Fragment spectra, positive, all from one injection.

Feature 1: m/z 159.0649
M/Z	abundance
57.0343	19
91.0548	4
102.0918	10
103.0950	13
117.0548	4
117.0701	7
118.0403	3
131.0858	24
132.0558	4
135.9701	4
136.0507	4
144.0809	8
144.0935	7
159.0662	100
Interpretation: Losses from the precursor: C2H2O to 117.0548. Fragments with one fitting formula: 132.0558 C7H6N3+, 118.0403 C6H4N3+, 117.0548 C5H9O3+, 91.0548 C7H7+, 57.0343 C3H5O+. Formula: undetermined. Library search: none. Retention 13.8 min.

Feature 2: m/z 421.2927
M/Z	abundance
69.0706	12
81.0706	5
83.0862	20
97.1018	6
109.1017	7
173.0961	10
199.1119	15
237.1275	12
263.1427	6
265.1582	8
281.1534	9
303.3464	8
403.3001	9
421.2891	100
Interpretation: Fragments with one fitting formula: 109.1017 C8H13+, 97.1018 C7H13+, 83.0862 C6H11+, 81.0706 C6H9+, 69.0706 C5H9+. Formula: undetermined. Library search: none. Retention 13.7 min.

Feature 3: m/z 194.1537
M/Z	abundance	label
58.0659	4	C3H8N+
60.0451	1
93.0703	1	C7H9+
107.0859	1	C8H11+
135.0442	17
135.1169	4	C10H15+
136.1122	15	C9H14N+
152.1436	1	C10H18N+
176.0710	1
176.1433	2	C12H18N+
194.1541	100	C12H20NO+ precursor
Interpretation: Ion formula C12H20NO+; adduct and structure open. (p = 0.98). Retention 15.9 min.

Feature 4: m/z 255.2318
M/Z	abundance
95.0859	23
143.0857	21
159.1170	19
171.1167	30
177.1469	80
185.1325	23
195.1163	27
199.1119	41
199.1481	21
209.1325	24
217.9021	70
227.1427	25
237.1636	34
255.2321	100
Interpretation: Fragments with one fitting formula: 95.0859 C7H11+. Formula: undetermined. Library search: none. Retention 13.4 min.

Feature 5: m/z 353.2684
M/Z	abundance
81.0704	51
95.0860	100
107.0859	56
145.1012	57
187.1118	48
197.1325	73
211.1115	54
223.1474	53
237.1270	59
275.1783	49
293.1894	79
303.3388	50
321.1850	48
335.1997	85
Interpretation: Best ion formula, uncertain: C21H37O4+. Retention 13.0 min.

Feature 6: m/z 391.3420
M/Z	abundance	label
81.0706	64	C6H9+
95.0861	60	C7H11+
105.0705	36	C8H9+
109.1017	71	C8H13+
121.1015	40	C9H13+
123.1173	29	C9H15+
133.1013	50	C10H13+
147.1171	35	C11H15+
219.0868	69
238.2695	28
289.2162	44
303.3439	100
359.2949	28
373.2735	28
Interpretation: Best ion formula, uncertain: C22H47O5+. The call may need more than this one scan. (p = 0.60). Retention 13.6 min.
Candidates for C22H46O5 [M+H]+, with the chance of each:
  23% 2-[2-[2-(2-tetradecoxyethoxy)ethoxy]ethoxy]ethanol, CCCCCCCCCCCCCCOCCOCCOCCOCCO
  77% something else

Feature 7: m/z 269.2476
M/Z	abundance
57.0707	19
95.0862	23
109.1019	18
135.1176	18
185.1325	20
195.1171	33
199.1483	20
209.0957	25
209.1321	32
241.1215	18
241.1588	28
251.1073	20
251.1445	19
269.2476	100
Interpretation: Best ion formula, uncertain: C17H33O2+. Retention 13.8 min.

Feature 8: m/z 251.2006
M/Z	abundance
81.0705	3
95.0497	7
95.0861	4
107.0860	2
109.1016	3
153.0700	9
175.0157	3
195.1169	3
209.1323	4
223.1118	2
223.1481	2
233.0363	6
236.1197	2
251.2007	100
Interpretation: Best ion formula, uncertain: C16H27O2+. Retention 13.0 min.

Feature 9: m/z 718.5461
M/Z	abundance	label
60.0452	18	C2H6NO+
85.0291	8	C4H5O2+
113.0238	6	C5H5O3+
131.0343	7	C5H7O4+
155.0336	13	C7H7O4+
173.0446	12	C7H9O5+
266.2838	16
284.2950	100	C18H38NO+
326.3050	11
367.3083	6
456.3321	6	C25H46NO6+
474.3428	45	C25H48NO7+
528.4994	6	C32H66NO4+
718.5463	19	C39H76NO10+ precursor
Interpretation: Best ion formula, uncertain: C39H76NO10+. (p = 0.53). Retention 15.8 min.
Candidates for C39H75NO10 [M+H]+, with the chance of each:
  10% CCCCCCCCCCCCCCCC(O)C(COC1OC(C(=O)OC)C(O)C(O)C1O)NC(=O)C(O)CCCCCCCCCCCC
  90% something else

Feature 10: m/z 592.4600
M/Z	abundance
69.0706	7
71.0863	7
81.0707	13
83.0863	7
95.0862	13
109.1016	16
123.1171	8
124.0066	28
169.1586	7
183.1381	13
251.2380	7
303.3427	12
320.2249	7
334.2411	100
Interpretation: Fragments with one fitting formula: 123.1171 C9H15+, 109.1016 C8H13+, 95.0862 C7H11+, 83.0863 C6H11+, 81.0707 C6H9+, 71.0863 C5H11+, 69.0706 C5H9+. Formula candidates: C32H66NO6S+ 0.25. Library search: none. Retention 15.4 min.

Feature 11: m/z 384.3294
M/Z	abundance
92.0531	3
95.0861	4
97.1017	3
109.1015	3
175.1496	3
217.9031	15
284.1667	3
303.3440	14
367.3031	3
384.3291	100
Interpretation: Losses from the precursor: NH3 to 367.3031. Fragments with one fitting formula: 109.1015 C8H13+, 97.1017 C7H13+, 95.0861 C7H11+. Formula: undetermined. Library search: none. Retention 14.6 min.

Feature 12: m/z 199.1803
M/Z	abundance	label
59.9444	8
74.0971	100	C4H12N+
83.0860	8	C6H11+
100.0761	42	C5H10NO+
143.0856	22
156.0936	9
157.1013	15
157.9899	10
171.0802	19
171.1166	21
175.9843	14
176.0004	25
181.1011	7
199.1804	97	C11H23N2O+ precursor
Interpretation: Ion C11H23N2O+, likely [M+H]+ of C11H22N2O; structure open. Likely class: Organic carbonic acids and derivatives. (p = 0.83). Retention 16.9 min.

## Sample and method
Listed for the study as a whole: Synechococcus, environmental samples
MS platform: Orbitrap QExactive HF
Preparation in this study: Solid-phase extracted DOM and algal extracts, reversed-phase LC, Orbitrap Q Exactive HF, positive mode MS2.
Sample: material: marine DOM
Project: DOM Interlab-LCMS 2021 - lab15
Tags: DOM, Interlab Study
